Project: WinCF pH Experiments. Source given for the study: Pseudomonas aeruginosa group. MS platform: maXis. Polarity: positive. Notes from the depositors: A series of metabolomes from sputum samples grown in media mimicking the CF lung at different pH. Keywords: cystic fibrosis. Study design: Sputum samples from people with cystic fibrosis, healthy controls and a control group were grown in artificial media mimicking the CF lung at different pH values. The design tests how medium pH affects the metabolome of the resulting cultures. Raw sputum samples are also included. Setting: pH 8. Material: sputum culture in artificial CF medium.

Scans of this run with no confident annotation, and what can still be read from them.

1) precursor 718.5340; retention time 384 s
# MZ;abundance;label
109.103;10;
184.073;100;C5H15NO4P+
265.250;10;
291.231;15;C19H31O2+
421.240;17;
421.279;10;
454.312;11;
544.336;11;
577.516;58;C37H69O4+
578.525;19;C33H73NO4P+
-> Tentative composition C39H77NO8P+. Class: Glycerophospholipids.

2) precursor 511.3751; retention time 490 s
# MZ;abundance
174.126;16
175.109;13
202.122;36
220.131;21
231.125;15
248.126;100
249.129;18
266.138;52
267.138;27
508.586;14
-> Tentative formulas, best first: C28H51N2O6+ (68% of fragment height).

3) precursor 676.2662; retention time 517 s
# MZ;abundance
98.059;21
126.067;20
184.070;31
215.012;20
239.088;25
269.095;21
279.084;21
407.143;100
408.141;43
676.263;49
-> Unassigned.

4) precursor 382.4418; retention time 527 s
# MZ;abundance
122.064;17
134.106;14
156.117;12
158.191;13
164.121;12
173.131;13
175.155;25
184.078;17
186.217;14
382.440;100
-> Tentative composition C26H56N+. This scan alone may not settle the call. Some main peaks are unassigned, so the spectrum may be mixed.

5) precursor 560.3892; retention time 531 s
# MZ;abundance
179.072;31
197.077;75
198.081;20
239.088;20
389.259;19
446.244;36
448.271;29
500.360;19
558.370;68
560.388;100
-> No confident match or formula.

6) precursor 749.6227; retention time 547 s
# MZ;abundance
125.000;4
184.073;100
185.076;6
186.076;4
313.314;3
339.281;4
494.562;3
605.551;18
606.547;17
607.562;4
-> A weak lead: PC O-34:0, C42H86NO7P, [M+H]+. The selected precursor is its M+1 isotope peak.

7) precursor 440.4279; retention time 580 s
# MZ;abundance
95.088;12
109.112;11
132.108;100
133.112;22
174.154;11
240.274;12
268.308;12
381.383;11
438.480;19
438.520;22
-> Unknown.

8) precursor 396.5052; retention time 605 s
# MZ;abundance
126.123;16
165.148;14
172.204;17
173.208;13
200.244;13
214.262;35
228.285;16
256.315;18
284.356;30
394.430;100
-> No annotation.

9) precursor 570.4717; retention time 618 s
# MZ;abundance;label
109.065;20;C7H9O+
124.086;13;
153.056;10;C11H7N+•
181.049;100;C9H9O4+
182.054;10;
199.059;23;C9H11O5+
200.076;6;
282.276;4;
283.313;5;
568.573;6;
-> Tentative composition C33H64NO6+.

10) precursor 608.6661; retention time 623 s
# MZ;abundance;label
252.280;15;
254.288;13;
282.317;100;C19H40N+
283.320;19;
284.297;25;
313.280;12;
520.590;16;
591.664;12;
606.689;16;
608.670;16;C41H86NO+ precursor
-> Tentative composition C41H86NO+. This scan alone may not settle the call.

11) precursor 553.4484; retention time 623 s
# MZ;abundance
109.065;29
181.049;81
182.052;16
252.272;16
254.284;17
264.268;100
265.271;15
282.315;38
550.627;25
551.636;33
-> Small ions: 109.065 C7H9O+.

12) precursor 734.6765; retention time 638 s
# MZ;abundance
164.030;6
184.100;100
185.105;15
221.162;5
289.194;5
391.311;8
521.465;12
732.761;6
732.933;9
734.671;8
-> Tentative formulas, best first: C45H88N3O4+ (63% of fragment height).

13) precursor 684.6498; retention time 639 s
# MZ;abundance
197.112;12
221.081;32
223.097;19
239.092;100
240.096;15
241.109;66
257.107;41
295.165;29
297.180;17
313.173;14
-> Tentative composition C42H86NO5+.

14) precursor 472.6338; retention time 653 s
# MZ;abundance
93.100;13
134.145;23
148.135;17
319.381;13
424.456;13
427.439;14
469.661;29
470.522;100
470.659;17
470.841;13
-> Not annotated.

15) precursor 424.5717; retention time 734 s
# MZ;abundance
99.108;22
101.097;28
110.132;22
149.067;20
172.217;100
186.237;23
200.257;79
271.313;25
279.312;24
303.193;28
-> Small ions: 101.097 C6H13O+.

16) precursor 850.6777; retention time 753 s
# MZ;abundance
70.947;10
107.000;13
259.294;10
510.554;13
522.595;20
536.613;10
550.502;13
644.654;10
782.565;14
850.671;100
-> Tentative composition C48H93NNaO9+. This ion alone may not settle the call.

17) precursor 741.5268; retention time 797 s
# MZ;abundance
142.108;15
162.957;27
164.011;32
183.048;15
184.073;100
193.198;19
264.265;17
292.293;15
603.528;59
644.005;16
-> Small ions: 142.108 C5H12N5+.
